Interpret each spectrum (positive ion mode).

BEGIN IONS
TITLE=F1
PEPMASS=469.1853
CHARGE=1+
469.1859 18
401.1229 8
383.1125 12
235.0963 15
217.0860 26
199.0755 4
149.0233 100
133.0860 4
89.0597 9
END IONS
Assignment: Best ion formula, uncertain: C26H29O8+. It comes off at 378 s.
Structure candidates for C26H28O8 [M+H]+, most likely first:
- CC1(C)COC(=O)c2ccccc2C(=O)OCC(C)(C)COC(=O)c2ccccc2C(=O)OC1 (0.19)
- CC1(C)COC(=O)c2ccc(cc2)C(=O)OCC(C)(C)COC(=O)c2ccc(cc2)C(=O)OC1 (0.08)
- CC1(C)COC(=O)c2cccc(c2)C(=O)OCC(C)(C)COC(=O)c2cccc(c2)C(=O)OC1 (0.06)
- not listed (0.67)
Assigned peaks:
- 89.0597: C4H9O2+
- 149.0233: C8H5O3+
- 199.0755: C13H11O2+
- 217.0860: C13H13O3+
- 235.0963: C13H15O4+
- 383.1125: C21H19O7+
- 401.1229: C21H21O8+
- 469.1859: C26H29O8+ (precursor)

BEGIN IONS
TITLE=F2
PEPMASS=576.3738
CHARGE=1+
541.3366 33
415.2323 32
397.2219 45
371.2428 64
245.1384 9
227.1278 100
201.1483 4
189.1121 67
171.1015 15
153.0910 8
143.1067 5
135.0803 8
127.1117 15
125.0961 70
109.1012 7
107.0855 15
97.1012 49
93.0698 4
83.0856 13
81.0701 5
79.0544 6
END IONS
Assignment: Best ion formula, uncertain: C29H54NO10+. It comes off at 378 s.
Assigned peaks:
- 79.0544: C6H7+
- 81.0701: C6H9+
- 83.0856: C6H11+
- 93.0698: C7H9+
- 97.1012: C7H13+
- 107.0855: C8H11+
- 109.1012: C8H13+
- 125.0961: C8H13O+
- 127.1117: C8H15O+
- 135.0803: C9H11O+
- 143.1067: C8H15O2+
- 153.0910: C9H13O2+
- 171.1015: C9H15O3+
- 189.1121: C9H17O4+
- 227.1278: C12H19O4+
- 245.1384: C12H21O5+
- 371.2428: C20H35O6+
- 415.2323: C21H35O8+
- 541.3366: C29H49O9+

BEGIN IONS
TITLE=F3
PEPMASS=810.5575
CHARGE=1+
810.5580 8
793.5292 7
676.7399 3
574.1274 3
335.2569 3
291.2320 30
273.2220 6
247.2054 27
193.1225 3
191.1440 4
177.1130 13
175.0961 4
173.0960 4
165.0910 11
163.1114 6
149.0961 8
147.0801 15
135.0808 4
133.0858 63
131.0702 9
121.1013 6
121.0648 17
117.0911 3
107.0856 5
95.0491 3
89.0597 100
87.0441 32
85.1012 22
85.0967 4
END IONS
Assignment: [M+NH4]+ of C41H76O14; a weak lead is CCCCCCCCCc1ccc(OCCOCCOCCOCCOCCOCCOCCOCCOCCOCCOCCOCCOCCO)cc1 or something close to it. It comes off at 378 s.
Structure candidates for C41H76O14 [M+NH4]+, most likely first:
- CCCCCCCCCc1ccc(OCCOCCOCCOCCOCCOCCOCCOCCOCCOCCOCCOCCOCCO)cc1 (0.23)
- CCCCCCC(C)(C)c1ccc(OCCOCCOCCOCCOCCOCCOCCOCCOCCOCCOCCOCCOCCO)cc1 (0.05)
- CCC(C)CCC(CC)c1ccc(OCCOCCOCCOCCOCCOCCOCCOCCOCCOCCOCCOCCOCCO)cc1 (0.05)
- CCCCCC(C)(CC)c1ccc(OCCOCCOCCOCCOCCOCCOCCOCCOCCOCCOCCOCCOCCO)cc1 (0.03)
- not listed (0.64)
Assigned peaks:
- 85.1012: C6H13+
- 87.0441: C4H7O2+
- 89.0597: C4H9O2+
- 107.0856: C8H11+
- 121.0648: C8H9O+
- 121.1013: C9H13+
- 131.0702: C6H11O3+
- 133.0858: C6H13O3+
- 135.0808: C9H11O+
- 147.0801: C10H11O+
- 149.0961: C10H13O+
- 163.1114: C11H15O+
- 165.0910: C10H13O2+
- 177.1130: C8H17O4+
- 247.2054: C17H27O+
- 273.2220: C19H29O+
- 291.2320: C19H31O2+
- 793.5292: C41H77O14+
- 810.5580: C41H80NO14+ (precursor)

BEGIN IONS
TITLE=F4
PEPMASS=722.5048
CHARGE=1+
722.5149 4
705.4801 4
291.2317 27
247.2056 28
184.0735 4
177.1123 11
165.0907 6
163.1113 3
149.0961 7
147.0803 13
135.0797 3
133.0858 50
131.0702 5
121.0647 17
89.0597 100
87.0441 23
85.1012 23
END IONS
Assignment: [M+NH4]+ of C37H68O12; a weak lead is CCCCCCCCCc1ccc(OCCOCCOCCOCCOCCOCCOCCOCCOCCOCCOCCO)cc1 or something close to it. It comes off at 378 s.
Structure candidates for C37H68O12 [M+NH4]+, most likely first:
- CCCCCCCCCc1ccc(OCCOCCOCCOCCOCCOCCOCCOCCOCCOCCOCCO)cc1 (0.37)
- CCCCCCC(C)(C)c1ccc(OCCOCCOCCOCCOCCOCCOCCOCCOCCOCCOCCO)cc1 (0.11)
- CCC(C)CCC(CC)c1ccc(OCCOCCOCCOCCOCCOCCOCCOCCOCCOCCOCCO)cc1 (0.06)
- not listed (0.46)
Assigned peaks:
- 85.1012: C6H13+
- 87.0441: C4H7O2+
- 89.0597: C4H9O2+
- 121.0647: C8H9O+
- 131.0702: C6H11O3+
- 133.0858: C6H13O3+
- 147.0803: C10H11O+
- 149.0961: C10H13O+
- 165.0907: C10H13O2+
- 177.1123: C8H17O4+
- 247.2056: C17H27O+
- 291.2317: C19H31O2+

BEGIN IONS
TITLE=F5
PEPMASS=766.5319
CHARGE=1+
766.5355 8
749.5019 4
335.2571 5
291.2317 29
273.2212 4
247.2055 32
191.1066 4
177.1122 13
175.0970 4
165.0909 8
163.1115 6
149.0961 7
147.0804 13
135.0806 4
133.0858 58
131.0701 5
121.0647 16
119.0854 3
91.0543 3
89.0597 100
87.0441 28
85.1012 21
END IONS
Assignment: [M+NH4]+ of C39H72O13; a weak lead is CCCCCCCCCc1ccc(OCCOCCOCCOCCOCCOCCOCCOCCOCCOCCOCCOCCO)cc1 or something close to it. It comes off at 379 s.
Structure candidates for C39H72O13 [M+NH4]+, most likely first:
- CCCCCCCCCc1ccc(OCCOCCOCCOCCOCCOCCOCCOCCOCCOCCOCCOCCO)cc1 (0.33)
- CCCCCCC(C)(C)c1ccc(OCCOCCOCCOCCOCCOCCOCCOCCOCCOCCOCCOCCO)cc1 (0.04)
- not listed (0.63)
Assigned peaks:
- 85.1012: C6H13+
- 87.0441: C4H7O2+
- 89.0597: C4H9O2+
- 121.0647: C8H9O+
- 131.0701: C6H11O3+
- 133.0858: C6H13O3+
- 135.0806: C9H11O+
- 147.0804: C10H11O+
- 149.0961: C10H13O+
- 163.1115: C11H15O+
- 165.0909: C10H13O2+
- 175.0970: C8H15O4+
- 177.1122: C8H17O4+
- 191.1066: C12H15O2+
- 247.2055: C17H27O+
- 291.2317: C19H31O2+
- 335.2571: C21H35O3+
- 766.5355: C39H76NO13+ (precursor)

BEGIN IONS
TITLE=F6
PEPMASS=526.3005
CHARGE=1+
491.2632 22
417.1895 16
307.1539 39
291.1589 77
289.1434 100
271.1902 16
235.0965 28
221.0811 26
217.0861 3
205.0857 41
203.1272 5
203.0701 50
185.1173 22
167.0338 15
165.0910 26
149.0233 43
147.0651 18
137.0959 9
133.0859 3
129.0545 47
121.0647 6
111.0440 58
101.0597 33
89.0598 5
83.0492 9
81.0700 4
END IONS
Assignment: Best ion formula, uncertain: C27H44NO9+. The call may need more than this one scan. It comes off at 380 s.
Assigned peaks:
- 83.0492: C5H7O+
- 89.0598: C4H9O2+
- 101.0597: C5H9O2+
- 111.0440: C6H7O2+
- 121.0647: C8H9O+
- 129.0545: C6H9O3+
- 137.0959: C9H13O+
- 147.0651: C6H11O4+
- 149.0233: C8H5O3+
- 165.0910: C10H13O2+
- 167.0338: C8H7O4+
- 185.1173: C10H17O3+
- 203.0701: C12H11O3+
- 203.1272: C10H19O4+
- 205.0857: C12H13O3+
- 221.0811: C12H13O4+
- 235.0965: C13H15O4+
- 271.1902: C15H27O4+
- 289.1434: C17H21O4+
- 291.1589: C17H23O4+
- 307.1539: C17H23O5+
- 491.2632: C27H39O8+

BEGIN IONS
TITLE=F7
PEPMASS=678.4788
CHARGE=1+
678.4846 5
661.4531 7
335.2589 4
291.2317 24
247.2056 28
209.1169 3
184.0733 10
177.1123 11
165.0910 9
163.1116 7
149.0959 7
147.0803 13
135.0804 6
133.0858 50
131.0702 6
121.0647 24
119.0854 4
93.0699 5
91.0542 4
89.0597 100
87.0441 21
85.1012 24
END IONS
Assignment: [M+NH4]+ of C35H64O11; a weak lead is CCCCCCCCCc1ccc(OCCOCCOCCOCCOCCOCCOCCOCCOCCOCCO)cc1 or something close to it. Class: Phenol ethers. It comes off at 381 s.
Structure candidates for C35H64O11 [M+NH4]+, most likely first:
- CCCCCCCCCc1ccc(OCCOCCOCCOCCOCCOCCOCCOCCOCCOCCO)cc1 (0.18)
- CCCCCCC(C)(C)c1ccc(OCCOCCOCCOCCOCCOCCOCCOCCOCCOCCO)cc1 (0.14)
- CC(C)CC(C)CC(C)c1ccc(OCCOCCOCCOCCOCCOCCOCCOCCOCCOCCO)cc1 (0.06)
- not listed (0.62)
Assigned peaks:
- 85.1012: C6H13+
- 87.0441: C4H7O2+
- 89.0597: C4H9O2+
- 91.0542: C7H7+
- 93.0699: C7H9+
- 121.0647: C8H9O+
- 131.0702: C6H11O3+
- 133.0858: C6H13O3+
- 135.0804: C9H11O+
- 147.0803: C10H11O+
- 149.0959: C10H13O+
- 163.1116: C11H15O+
- 165.0910: C10H13O2+
- 177.1123: C8H17O4+
- 184.0733: C9H12O4+•
- 247.2056: C17H27O+
- 291.2317: C19H31O2+
- 335.2589: C21H35O3+
- 661.4531: C35H65O11+
- 678.4846: C35H68NO11+ (precursor)

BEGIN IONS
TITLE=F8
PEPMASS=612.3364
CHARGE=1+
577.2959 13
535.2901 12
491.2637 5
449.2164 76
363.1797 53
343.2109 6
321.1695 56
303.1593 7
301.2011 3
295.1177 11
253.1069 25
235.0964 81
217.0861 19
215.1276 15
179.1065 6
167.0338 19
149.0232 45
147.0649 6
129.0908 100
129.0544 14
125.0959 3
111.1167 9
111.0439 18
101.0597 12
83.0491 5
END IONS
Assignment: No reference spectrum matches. Formula candidates: C31H50NO11+, score 0.18. Fragments with one fitting formula: 147.0649 C6H11O4+, 129.0908 C7H13O2+, 129.0544 C6H9O3+, 111.1167 C8H15+, 111.0439 C6H7O2+, 101.0597 C5H9O2+. It comes off at 381 s.

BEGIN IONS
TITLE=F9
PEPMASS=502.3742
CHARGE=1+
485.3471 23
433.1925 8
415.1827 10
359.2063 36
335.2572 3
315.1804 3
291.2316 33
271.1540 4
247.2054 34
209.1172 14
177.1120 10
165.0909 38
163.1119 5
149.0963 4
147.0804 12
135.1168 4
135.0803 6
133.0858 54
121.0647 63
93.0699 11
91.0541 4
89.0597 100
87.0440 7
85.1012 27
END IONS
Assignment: [M+NH4]+ of C27H48O7; a weak lead is CCCCCCCCCc1ccc(OCCOCCOCCOCCOCCOCCO)cc1 or something close to it. It comes off at 382 s.
Structure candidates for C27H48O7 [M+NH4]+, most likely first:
- CCCCCCC(C)(C)c1ccc(OCCOCCOCCOCCOCCOCCO)cc1 (0.21)
- CCCCCCCCCc1ccc(OCCOCCOCCOCCOCCOCCO)cc1 (0.14)
- not listed (0.65)
Assigned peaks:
- 85.1012: C6H13+
- 87.0440: C4H7O2+
- 93.0699: C7H9+
- 121.0647: C8H9O+
- 135.0803: C9H11O+
- 147.0804: C10H11O+
- 163.1119: C11H15O+
- 165.0909: C10H13O2+
- 209.1172: C12H17O3+
- 247.2054: C17H27O+
- 359.2063: C18H31O7+
- 485.3471: C27H49O7+

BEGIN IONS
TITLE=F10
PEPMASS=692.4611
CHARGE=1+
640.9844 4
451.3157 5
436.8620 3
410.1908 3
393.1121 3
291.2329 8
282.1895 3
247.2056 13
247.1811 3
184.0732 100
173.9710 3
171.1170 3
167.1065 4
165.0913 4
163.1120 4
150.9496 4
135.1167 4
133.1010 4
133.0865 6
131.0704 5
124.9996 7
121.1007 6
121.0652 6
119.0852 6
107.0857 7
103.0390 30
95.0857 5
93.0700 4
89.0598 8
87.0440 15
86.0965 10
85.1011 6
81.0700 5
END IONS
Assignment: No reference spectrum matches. Formula: undetermined. Fragments with one fitting formula: 121.1007 C9H13+, 121.0652 C8H9O+, 119.0852 C9H11+, 107.0857 C8H11+, 103.0390 C4H7O3+, 95.0857 C7H11+, 89.0598 C4H9O2+, 87.0440 C4H7O2+, 86.0965 C5H12N+, 85.1011 C6H13+, 81.0700 C6H9+. It comes off at 382 s.

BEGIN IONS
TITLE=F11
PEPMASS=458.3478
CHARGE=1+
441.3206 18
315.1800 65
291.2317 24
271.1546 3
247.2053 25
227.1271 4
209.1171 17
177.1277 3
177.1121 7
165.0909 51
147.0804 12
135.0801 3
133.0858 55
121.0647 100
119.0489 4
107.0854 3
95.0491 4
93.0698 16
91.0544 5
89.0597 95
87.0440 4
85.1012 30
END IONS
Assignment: [M+NH4]+ of C25H44O6; a weak lead is CCCCCCCCCc1ccc(OCCOCCOCCOCCOCCO)cc1 or something close to it. Class: Benzene and substituted derivatives. It comes off at 383 s.
Structure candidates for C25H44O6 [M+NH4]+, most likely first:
- CCCCCCC(C)(C)c1ccc(OCCOCCOCCOCCOCCO)cc1 (0.28)
- CCCCCCCCCc1ccc(OCCOCCOCCOCCOCCO)cc1 (0.14)
- not listed (0.58)
Assigned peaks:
- 85.1012: C6H13+
- 91.0544: C7H7+
- 93.0698: C7H9+
- 95.0491: C6H7O+
- 121.0647: C8H9O+
- 147.0804: C10H11O+
- 165.0909: C10H13O2+
- 209.1171: C12H17O3+
- 247.2053: C17H27O+
- 315.1800: C16H27O6+
- 441.3206: C25H45O6+

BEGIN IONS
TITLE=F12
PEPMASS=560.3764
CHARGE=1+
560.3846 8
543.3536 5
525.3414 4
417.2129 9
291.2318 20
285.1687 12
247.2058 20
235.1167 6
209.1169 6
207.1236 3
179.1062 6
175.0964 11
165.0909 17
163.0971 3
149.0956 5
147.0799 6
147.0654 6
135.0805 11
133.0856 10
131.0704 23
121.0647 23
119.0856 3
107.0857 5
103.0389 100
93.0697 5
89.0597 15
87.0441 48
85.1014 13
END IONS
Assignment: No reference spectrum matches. Formula: undetermined. Fragments with one fitting formula: 149.0956 C10H13O+, 147.0799 C10H11O+, 147.0654 C6H11O4+, 135.0805 C9H11O+, 133.0856 C6H13O3+, 131.0704 C6H11O3+, 121.0647 C8H9O+, 107.0857 C8H11+, 103.0389 C4H7O3+, 93.0697 C7H9+, 89.0597 C4H9O2+, 87.0441 C4H7O2+, 85.1014 C6H13+. It comes off at 384 s.

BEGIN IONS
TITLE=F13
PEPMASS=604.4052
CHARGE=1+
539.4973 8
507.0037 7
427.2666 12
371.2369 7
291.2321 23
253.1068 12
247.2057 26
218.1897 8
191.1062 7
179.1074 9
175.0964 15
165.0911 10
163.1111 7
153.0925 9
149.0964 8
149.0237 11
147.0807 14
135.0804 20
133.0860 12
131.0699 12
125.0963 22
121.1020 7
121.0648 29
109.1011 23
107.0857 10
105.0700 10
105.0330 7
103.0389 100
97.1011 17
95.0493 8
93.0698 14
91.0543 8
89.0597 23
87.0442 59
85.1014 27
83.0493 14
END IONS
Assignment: [M+NH4]+ of C31H54O10; a weak lead is CCCCCCCCCc1ccc(OCCOCCOCCOCCOCCOCCOCCOCC(=O)O)cc1 or something close to it. Class: Phenol ethers. It comes off at 385 s.
Structure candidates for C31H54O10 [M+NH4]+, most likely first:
- CCCCCCCCCc1ccc(OCCOCCOCCOCCOCCOCCOCCOCC(=O)O)cc1 (0.39)
- CCC(C)CCC(CC)c1ccc(OCCOCCOCCOCCOCCOCCOCCOCC(=O)O)cc1 (0.05)
- CCCCCCC(C)(C)c1ccc(OCCOCCOCCOCCOCCOCCOCCOCC(=O)O)cc1 (in silico) (0.03)
- not listed (0.53)
Assigned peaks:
- 83.0493: C5H7O+
- 85.1014: C6H13+
- 87.0442: C4H7O2+
- 89.0597: C4H9O2+
- 91.0543: C7H7+
- 93.0698: C7H9+
- 95.0493: C6H7O+
- 97.1011: C7H13+
- 103.0389: C4H7O3+
- 105.0330: C7H5O+
- 105.0700: C8H9+
- 107.0857: C8H11+
- 109.1011: C8H13+
- 121.0648: C8H9O+
- 121.1020: C9H13+
- 125.0963: C8H13O+
- 131.0699: C6H11O3+
- 133.0860: C6H13O3+
- 135.0804: C9H11O+
- 147.0807: C10H11O+
- 149.0237: C8H5O3+
- 149.0964: C10H13O+
- 163.1111: C11H15O+
- 165.0911: C10H13O2+
- 175.0964: C8H15O4+
- 179.1074: C11H15O2+
- 191.1062: C12H15O2+
- 218.1897: C15H24N+
- 247.2057: C17H27O+
- 253.1068: C13H17O5+
- 291.2321: C19H31O2+

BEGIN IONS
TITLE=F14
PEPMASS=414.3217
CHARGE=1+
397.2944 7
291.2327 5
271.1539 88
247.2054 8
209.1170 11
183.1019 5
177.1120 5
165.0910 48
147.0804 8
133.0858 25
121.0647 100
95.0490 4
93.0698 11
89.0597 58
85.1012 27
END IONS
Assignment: C23H44NO5+; most likely C23H40O5 as [M+NH4]+. No structure assigned. It comes off at 385 s.
Structure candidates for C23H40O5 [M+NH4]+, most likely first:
- CCCCCCC(C)(C)c1ccc(OCCOCCOCCOCCO)cc1 (0.30)
- not listed (0.70)
Assigned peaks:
- 85.1012: C6H13+
- 93.0698: C7H9+
- 95.0490: C6H7O+
- 121.0647: C8H9O+
- 147.0804: C10H11O+
- 165.0910: C10H13O2+
- 183.1019: C10H15O3+
- 209.1170: C12H17O3+
- 271.1539: C14H23O5+
- 397.2944: C23H41O5+

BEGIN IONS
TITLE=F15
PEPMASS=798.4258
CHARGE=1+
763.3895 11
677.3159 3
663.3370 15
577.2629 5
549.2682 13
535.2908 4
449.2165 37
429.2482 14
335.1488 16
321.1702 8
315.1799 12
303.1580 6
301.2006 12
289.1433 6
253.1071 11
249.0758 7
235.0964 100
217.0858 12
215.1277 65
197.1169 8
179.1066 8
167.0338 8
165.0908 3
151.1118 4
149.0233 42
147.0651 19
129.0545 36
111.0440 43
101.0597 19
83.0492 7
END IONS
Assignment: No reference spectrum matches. Formula: undetermined. Precursor loses H2O + NH3 to 763.3895. Fragments with one fitting formula: 147.0651 C6H11O4+, 129.0545 C6H9O3+, 111.0440 C6H7O2+, 101.0597 C5H9O2+, 83.0492 C5H7O+. It comes off at 385 s.

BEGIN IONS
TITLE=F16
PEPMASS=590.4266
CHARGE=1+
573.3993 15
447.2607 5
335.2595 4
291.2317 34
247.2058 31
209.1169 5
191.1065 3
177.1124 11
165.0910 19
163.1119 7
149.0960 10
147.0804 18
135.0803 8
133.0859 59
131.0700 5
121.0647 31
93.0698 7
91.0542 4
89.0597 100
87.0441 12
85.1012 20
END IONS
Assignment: [M+NH4]+ of C31H56O9; a weak lead is CCCCCCCCCc1ccc(OCCOCCOCCOCCOCCOCCOCCOCCO)cc1 or something close to it. Class: Phenol ethers. It comes off at 385 s.
Structure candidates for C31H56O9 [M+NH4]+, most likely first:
- CCCCCCCCCc1ccc(OCCOCCOCCOCCOCCOCCOCCOCCO)cc1 (0.30)
- CCCCCCC(C)(C)c1ccc(OCCOCCOCCOCCOCCOCCOCCOCCO)cc1 (0.20)
- not listed (0.50)
Assigned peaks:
- 85.1012: C6H13+
- 87.0441: C4H7O2+
- 91.0542: C7H7+
- 93.0698: C7H9+
- 121.0647: C8H9O+
- 131.0700: C6H11O3+
- 135.0803: C9H11O+
- 147.0804: C10H11O+
- 149.0960: C10H13O+
- 163.1119: C11H15O+
- 165.0910: C10H13O2+
- 209.1169: C12H17O3+
- 247.2058: C17H27O+
- 291.2317: C19H31O2+
- 573.3993: C31H57O9+

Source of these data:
Study organism: Homo sapiens
Acquired on: Q Exactive
Sample: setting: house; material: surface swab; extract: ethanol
Study: Homechem LCMS data
MassIVE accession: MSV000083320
